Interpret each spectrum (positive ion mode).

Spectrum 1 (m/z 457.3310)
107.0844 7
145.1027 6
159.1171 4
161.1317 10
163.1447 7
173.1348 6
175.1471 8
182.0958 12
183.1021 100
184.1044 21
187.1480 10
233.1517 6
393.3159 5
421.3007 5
Tentative composition C29H45O4+. (p = 0.54). Retention time: 5.3 min.
Ranked candidates for C29H44O4 [M+H]+: 30-Norhederagenin, C=C1CCC2(C(=O)O)CCC3(C)C(=CCC4C5(C)CCC(O)C(C)(CO)C5CCC43C)C2C1: 32% | none of these: 68%
Assigned peaks: 107.0844 = C8H11+ | 159.1171 = C12H15+ | 161.1317 = C12H17+ | 175.1471 = C13H19+ | 183.1021 = C10H15O3+ | 187.1480 = C14H19+ | 393.3159 = C28H41O+ (CH2O2 + H2O lost)

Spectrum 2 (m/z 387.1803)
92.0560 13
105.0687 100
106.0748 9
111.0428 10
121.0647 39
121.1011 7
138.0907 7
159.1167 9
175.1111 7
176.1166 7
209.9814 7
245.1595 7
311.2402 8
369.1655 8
Ion C22H27O6+, likely [M+H]+ of C22H26O6; structure open. (p = 0.76). Retention time: 5.2 min.
Ranked candidates for C22H26O6 [M+H]+: Cc1ccc(C2OC3COC(c4ccc(C)cc4)OC3C(C(O)CO)O2)cc1: 42% | Cc1cccc(C2OC3COC(c4cccc(C)c4)OC3C(C(O)CO)O2)c1: 9% | Cc1ccc(C2OC3COC(c4ccccc4C)OC3C(C(O)CO)O2)cc1: 6% | Cc1ccccc1C1OC2COC(c3ccccc3C)OC2C(C(O)CO)O1: 5% | none of these: 38%
Assigned peaks: 105.0687 = C8H9+ | 121.0647 = C8H9O+ | 121.1011 = C9H13+ | 159.1167 = C12H15+ | 175.1111 = C12H15O+

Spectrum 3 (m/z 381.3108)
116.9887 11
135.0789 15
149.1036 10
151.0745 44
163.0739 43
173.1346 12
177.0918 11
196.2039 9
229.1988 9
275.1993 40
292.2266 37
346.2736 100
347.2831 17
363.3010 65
Tentative composition C22H41N2O3+. (p = 0.55). Retention time: 5.1 min.
Assigned peaks: 151.0745 = C9H11O2+ | 292.2266 = C18H30NO2+ (C4H11NO lost) | 346.2736 = C22H36NO2+ (H2O + NH3 lost) | 347.2831 = C22H37NO2+• | 363.3010 = C22H39N2O2+ (H2O lost)

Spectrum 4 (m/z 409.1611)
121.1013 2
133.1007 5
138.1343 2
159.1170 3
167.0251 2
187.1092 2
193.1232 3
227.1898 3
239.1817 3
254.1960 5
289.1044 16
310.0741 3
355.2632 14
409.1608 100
Tentative composition C22H26NaO6+. Retention time: 5.2 min.

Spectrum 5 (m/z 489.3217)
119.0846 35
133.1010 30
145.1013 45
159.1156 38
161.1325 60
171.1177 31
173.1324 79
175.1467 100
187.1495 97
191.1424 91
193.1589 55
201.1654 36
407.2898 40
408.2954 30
Ion C29H45O6+, likely [M+H]+ of C29H44O6; structure open. Retention time: 5.0 min.

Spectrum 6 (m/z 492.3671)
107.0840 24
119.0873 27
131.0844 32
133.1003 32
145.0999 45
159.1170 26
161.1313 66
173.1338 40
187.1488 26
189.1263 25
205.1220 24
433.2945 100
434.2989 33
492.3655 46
The ion is C29H50NO5+. Retention time: 4.5 min.

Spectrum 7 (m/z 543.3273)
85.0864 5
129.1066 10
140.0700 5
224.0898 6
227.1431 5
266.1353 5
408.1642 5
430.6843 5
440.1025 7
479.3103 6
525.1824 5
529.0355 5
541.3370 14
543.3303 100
Tentative composition C30H48NaO7+. This scan alone may not settle the call. Retention time: 4.6 min.

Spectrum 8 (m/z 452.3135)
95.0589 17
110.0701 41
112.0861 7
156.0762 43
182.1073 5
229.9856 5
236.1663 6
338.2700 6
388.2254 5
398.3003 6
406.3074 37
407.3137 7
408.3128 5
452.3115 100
Ion C24H42N3O5+, likely [M+H]+ of C24H41N3O5; structure open. Likely class: Carboxylic acids and derivatives. This scan alone may not settle the call. (p = 0.87). Retention time: 4.3 min.
Ranked candidates for C24H41N3O5 [M+H]+: O=C(O)CCCCCCCCCCCCCCCCC(=O)NC(Cc1cnc[nH]1)C(=O)O (in silico): 10% | O=C(CCCCCCCC1OC1CCCCCCCCO)NC(Cc1cnc[nH]1)C(=O)O (in silico): 3% | none of these: 87%
Assigned peaks: 112.0861 = C5H10N3+ | 156.0762 = C6H10N3O2+ | 338.2700 = C20H36NO3+ | 398.3003 = C21H40N3O4+ (C3H2O lost) | 406.3074 = C23H40N3O3+ (CH2O2 lost) | 452.3115 = precursor

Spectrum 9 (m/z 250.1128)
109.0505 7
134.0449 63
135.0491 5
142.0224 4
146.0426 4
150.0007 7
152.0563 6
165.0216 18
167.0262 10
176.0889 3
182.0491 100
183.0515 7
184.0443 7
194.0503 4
Tentative composition C11H16N5S+. This scan alone may not settle the call. (p = 0.70). Retention time: 4.5 min.
Ranked candidates for C11H15N5S [M+H]+: N-(3-methylbut-2-enyl)-2-methylsulfanyl-7H-purin-6-amine, CSc1nc(NCC=C(C)C)c2[nH]cnc2n1: 26% | none of these: 74%
Assigned peaks: 109.0505 = C4H5N4+ | 182.0491 = C6H8N5S+ (C5H8 lost)

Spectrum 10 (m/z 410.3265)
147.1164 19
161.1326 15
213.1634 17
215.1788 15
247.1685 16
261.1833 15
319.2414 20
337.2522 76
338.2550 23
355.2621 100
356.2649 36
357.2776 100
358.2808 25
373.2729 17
[M+NH4]+ of C24H40O4: Deoxycholic acid, CC(CCC(=O)O)C1CCC2C3CCC4CC(O)CCC4(C)C3CC(O)C12C, or an isomer much like it. Much of the strong signal is not assigned to this ion. Retention time: 6.0 min.

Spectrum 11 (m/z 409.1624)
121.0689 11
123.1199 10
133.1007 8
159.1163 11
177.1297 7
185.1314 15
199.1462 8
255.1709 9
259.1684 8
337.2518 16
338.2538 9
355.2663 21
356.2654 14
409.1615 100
Tentative composition C22H26NaO6+. This scan alone may not settle the call. Retention time: 5.8 min.

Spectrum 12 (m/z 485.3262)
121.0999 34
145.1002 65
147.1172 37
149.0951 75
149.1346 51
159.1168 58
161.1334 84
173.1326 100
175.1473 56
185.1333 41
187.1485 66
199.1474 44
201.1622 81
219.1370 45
Ion C30H45O5+, likely [M+H]+ of C30H44O5; structure open. Likely class: Prenol lipids. (p = 0.80). Retention time: 4.9 min.
Assigned peaks: 145.1002 = C11H13+ | 147.1172 = C11H15+ | 149.0951 = C10H13O+ | 159.1168 = C12H15+ | 173.1326 = C13H17+ | 175.1473 = C13H19+ | 187.1485 = C14H19+ | 199.1474 = C15H19+ | 219.1370 = C14H19O2+

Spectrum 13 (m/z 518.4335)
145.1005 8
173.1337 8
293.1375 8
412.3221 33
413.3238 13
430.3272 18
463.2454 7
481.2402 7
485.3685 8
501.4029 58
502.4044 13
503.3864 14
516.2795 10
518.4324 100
Fragments with one fitting formula: 145.1005 C11H13+. Retention time: 4.3 min.

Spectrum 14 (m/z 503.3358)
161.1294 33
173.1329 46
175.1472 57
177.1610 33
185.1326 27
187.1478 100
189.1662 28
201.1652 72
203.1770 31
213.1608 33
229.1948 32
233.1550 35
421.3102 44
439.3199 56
The ion is C30H47O6+. This scan alone may not settle the call. Retention time: 5.6 min.

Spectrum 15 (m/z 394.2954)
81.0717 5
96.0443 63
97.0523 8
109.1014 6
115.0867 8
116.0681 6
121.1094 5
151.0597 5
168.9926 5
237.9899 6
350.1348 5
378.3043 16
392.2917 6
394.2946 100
Tentative composition C23H40NO4+. (p = 0.56). Retention time: 5.9 min.
Assigned peaks: 96.0443 = C5H6NO+ | 109.1014 = C8H13+

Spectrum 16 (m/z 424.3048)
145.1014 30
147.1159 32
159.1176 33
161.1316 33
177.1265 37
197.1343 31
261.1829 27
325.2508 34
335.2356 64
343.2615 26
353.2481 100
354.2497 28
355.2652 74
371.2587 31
Tentatively 7-Ketodeoxycholic acid, CC(CCC(=O)O)C1CCC2C3C(=O)CC4CC(O)CCC4(C)C3CC(O)C12C or a related isomer (C24H38O5, [M+NH4]+). Likely class: Steroids and steroid derivatives. This scan alone may not settle the call. (p = 0.54). Retention time: 5.0 min.
Ranked candidates for C24H38O5 [M+NH4]+: 7-Ketodeoxycholic acid, CC(CCC(=O)O)C1CCC2C3C(=O)CC4CC(O)CCC4(C)C3CC(O)C12C: 31% | 3-alpha-7-beta-12-keto, CC(CCC(=O)O)C1CCC2C3C(O)CC4CC(O)CCC4(C)C3CC(=O)C12C: 24% | 3beta,7alpha,12alpha-Trihydroxychol-5-en-24-oic Acid, CC(CCC(=O)O)C1CCC2C3C(O)C=C4CC(O)CCC4(C)C3CC(O)C12C: 3% | none of these: 42%
Assigned peaks: 145.1014 = C11H13+ | 147.1159 = C11H15+ | 161.1316 = C12H17+ | 177.1265 = C12H17O+ | 325.2508 = C23H33O+ (CH9NO4 lost) | 335.2356 = C24H31O+ (H11NO4 lost) | 343.2615 = C23H35O2+ (CH7NO3 lost) | 353.2481 = C24H33O2+ (H9NO3 lost) | 371.2587 = C24H35O3+ (2 H2O + NH3 lost)

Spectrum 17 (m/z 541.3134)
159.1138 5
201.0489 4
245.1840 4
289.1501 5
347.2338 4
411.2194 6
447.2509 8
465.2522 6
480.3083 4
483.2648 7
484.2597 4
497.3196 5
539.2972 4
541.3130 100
Tentative composition C30H46NaO7+. Retention time: 4.8 min.

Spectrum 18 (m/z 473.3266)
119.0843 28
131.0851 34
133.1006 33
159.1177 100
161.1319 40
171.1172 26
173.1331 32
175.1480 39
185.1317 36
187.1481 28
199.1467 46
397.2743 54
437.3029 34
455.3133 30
The ion is C29H45O5+. (p = 1.00). Retention time: 5.1 min.
Assigned peaks: 131.0851 = C10H11+ | 133.1006 = C10H13+ | 161.1319 = C12H17+ | 171.1172 = C13H15+ | 173.1331 = C13H17+ | 175.1480 = C13H19+ | 185.1317 = C14H17+ | 187.1481 = C14H19+ | 199.1467 = C15H19+ | 397.2743 = C26H37O3+ (C3H8O2 lost) | 437.3029 = C29H41O3+ (2 H2O lost) | 455.3133 = C29H43O4+ (H2O lost)

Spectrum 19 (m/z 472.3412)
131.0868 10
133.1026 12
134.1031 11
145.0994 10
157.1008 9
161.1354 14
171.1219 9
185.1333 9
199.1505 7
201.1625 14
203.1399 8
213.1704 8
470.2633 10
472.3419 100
Tentative composition C29H46NO4+. Retention time: 4.5 min.

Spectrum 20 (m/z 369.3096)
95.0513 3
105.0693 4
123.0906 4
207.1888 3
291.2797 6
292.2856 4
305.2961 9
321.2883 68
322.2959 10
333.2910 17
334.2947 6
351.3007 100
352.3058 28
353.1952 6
Ion C21H41N2O3+, likely [M+H]+ of C21H40N2O3; structure open. (p = 0.80). Retention time: 5.9 min.
Assigned peaks: 123.0906 = C7H11N2+ | 291.2797 = C19H35N2+ (C2H6O3 lost) | 305.2961 = C20H37N2+ (CH2O2 + H2O lost) | 321.2883 = C20H37N2O+ (CH4O2 lost) | 333.2910 = C21H37N2O+ (2 H2O lost) | 351.3007 = C21H39N2O2+ (H2O lost)

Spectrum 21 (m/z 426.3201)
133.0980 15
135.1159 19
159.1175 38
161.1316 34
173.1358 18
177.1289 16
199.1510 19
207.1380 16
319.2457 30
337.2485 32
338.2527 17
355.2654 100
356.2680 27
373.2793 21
The ion is C24H44NO5+. This scan alone may not settle the call. Retention time: 4.9 min.

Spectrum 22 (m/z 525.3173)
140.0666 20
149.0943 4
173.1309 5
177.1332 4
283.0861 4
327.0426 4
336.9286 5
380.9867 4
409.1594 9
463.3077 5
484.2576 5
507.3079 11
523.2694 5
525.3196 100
Tentative composition C30H46NaO6+. This scan alone may not settle the call. Retention time: 5.5 min.

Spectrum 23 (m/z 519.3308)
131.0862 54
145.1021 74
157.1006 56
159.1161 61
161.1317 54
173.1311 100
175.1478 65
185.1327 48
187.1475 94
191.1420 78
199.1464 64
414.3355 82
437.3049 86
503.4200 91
Tentative composition C30H47O7+. (p = 0.68). Retention time: 4.4 min.
Assigned peaks: 131.0862 = C10H11+ | 157.1006 = C12H13+ | 159.1161 = C12H15+ | 161.1317 = C12H17+ | 175.1478 = C13H19+ | 185.1327 = C14H17+ | 187.1475 = C14H19+ | 191.1420 = C13H19O+ | 437.3049 = C29H41O3+ (CH6O4 lost)

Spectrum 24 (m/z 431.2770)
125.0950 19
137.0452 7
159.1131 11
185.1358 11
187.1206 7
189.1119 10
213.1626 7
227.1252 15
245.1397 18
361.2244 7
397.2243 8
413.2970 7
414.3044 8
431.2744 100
Tentative composition C24H40NaO5+. This scan alone may not settle the call. Retention time: 4.8 min.

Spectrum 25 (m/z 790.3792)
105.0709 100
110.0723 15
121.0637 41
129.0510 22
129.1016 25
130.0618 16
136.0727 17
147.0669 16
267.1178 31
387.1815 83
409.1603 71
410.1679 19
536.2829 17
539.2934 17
Tentative composition C44H56NO12+. Another ion of the same compound would help confirm this. (p = 0.73). Retention time: 5.3 min.
Assigned peaks: 121.0637 = C8H9O+ | 147.0669 = C9H9NO+• | 267.1178 = C21H15+ | 410.1679 = C31H22O+• | 536.2829 = C28H42NO9+

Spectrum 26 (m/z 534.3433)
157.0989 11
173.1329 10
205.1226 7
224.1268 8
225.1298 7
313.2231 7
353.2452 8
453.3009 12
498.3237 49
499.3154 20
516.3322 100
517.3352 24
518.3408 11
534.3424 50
Tentative composition C30H48NO7+. Retention time: 5.1 min.

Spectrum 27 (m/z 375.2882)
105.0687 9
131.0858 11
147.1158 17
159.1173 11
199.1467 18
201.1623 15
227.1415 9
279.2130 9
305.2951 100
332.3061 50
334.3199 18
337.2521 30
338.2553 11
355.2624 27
Tentative composition C24H39O3+. Much of the strong signal is not assigned to this ion. Retention time: 5.6 min.

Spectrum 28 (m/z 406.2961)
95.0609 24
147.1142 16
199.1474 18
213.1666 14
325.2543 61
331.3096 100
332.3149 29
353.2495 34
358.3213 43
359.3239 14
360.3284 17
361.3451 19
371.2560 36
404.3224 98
Tentative composition C24H40NO4+. Much of the strong signal is not assigned to this ion. Retention time: 5.7 min.

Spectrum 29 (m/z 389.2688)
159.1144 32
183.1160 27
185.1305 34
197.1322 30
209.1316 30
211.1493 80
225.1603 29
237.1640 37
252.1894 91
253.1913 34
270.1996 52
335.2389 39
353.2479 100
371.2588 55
The ion is C24H37O4+. This scan alone may not settle the call. Retention time: 4.4 min.

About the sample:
Source: Mus musculus
MS platform: impact
Study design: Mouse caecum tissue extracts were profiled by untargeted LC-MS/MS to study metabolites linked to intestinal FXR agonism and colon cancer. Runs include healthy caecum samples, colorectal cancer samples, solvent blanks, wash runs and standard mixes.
Run details: extract: methanol-water (1:1); health: healthy; method: C18 RP-UHPLC, Bruker Maxis Impact, positive ESI; material: caecum tissue
Title: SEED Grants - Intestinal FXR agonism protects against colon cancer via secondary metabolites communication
